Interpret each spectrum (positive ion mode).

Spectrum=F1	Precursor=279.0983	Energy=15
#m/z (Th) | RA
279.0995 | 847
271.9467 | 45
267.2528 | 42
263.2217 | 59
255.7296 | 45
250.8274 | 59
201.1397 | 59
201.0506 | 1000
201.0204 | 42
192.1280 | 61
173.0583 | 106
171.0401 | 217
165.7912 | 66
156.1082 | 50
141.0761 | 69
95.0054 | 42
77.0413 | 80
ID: Neutral losses: C6H6 to 201.0506. Formula: undetermined. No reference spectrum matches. tR 9.7 min.

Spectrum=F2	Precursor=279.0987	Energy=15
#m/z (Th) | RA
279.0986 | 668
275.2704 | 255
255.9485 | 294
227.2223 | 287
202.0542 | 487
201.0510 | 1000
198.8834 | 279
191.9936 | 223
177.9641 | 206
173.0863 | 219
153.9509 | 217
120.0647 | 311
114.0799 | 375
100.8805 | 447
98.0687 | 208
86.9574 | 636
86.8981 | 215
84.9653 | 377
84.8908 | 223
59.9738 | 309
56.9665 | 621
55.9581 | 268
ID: Neutral losses: C6H6 to 201.0510. Formula: undetermined. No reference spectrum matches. tR 8.5 min.

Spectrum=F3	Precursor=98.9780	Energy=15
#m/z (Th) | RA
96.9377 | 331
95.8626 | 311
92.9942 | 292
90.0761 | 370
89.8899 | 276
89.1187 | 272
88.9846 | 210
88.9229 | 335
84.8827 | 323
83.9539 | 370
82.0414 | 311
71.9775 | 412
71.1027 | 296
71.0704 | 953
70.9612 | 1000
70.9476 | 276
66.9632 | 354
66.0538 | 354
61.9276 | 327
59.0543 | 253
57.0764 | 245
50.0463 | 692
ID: Formula: undetermined. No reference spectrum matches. The spectrum may be mixed. tR 9.1 min.

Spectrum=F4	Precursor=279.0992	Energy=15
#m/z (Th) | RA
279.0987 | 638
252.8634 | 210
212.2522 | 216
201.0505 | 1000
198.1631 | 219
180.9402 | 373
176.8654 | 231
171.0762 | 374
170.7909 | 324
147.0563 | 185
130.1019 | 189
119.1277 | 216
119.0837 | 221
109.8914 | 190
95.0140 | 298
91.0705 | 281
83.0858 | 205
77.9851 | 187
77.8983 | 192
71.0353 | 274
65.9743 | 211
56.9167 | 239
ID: Neutral losses: C6H6 to 201.0505, C5H8O4 to 147.0563. Formula: undetermined. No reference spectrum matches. tR 9.2 min.

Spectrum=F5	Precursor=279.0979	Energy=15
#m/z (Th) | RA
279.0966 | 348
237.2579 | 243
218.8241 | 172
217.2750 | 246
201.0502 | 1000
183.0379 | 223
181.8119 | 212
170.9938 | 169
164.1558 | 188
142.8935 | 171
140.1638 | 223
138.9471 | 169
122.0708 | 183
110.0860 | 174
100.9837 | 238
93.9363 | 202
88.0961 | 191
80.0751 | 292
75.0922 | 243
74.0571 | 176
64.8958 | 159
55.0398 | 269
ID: Neutral losses: C6H6 to 201.0502. Tentative formulas, best first: C13H15N2O5+ 0.12. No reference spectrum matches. tR 8.7 min.

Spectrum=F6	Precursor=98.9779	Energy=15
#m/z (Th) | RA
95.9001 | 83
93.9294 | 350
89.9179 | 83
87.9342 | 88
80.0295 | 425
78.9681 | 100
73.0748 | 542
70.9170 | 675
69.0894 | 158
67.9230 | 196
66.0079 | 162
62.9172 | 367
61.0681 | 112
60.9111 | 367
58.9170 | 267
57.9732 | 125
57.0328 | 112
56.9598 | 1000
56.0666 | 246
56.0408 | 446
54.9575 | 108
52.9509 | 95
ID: Formula: undetermined. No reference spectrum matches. tR 8.4 min.

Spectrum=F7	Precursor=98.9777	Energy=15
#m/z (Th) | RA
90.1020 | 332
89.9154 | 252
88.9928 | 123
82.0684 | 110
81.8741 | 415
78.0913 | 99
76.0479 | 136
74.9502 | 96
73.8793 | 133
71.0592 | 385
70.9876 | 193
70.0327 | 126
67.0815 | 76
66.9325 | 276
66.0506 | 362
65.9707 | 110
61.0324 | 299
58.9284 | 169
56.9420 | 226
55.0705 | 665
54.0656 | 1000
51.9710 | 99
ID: Formula: undetermined. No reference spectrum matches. The spectrum may be mixed. tR 8.6 min.

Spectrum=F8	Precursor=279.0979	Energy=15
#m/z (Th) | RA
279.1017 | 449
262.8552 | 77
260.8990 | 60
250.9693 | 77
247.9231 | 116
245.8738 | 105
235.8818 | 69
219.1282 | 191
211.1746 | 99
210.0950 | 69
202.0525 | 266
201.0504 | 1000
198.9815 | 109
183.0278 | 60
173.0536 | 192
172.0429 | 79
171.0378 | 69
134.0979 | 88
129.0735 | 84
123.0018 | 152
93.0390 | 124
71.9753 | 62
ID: Neutral losses: C6H6 to 201.0504. Formula: undetermined. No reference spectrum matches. tR 8.7 min.

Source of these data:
Mass spectrometer: Waters SYNAPT G2-S
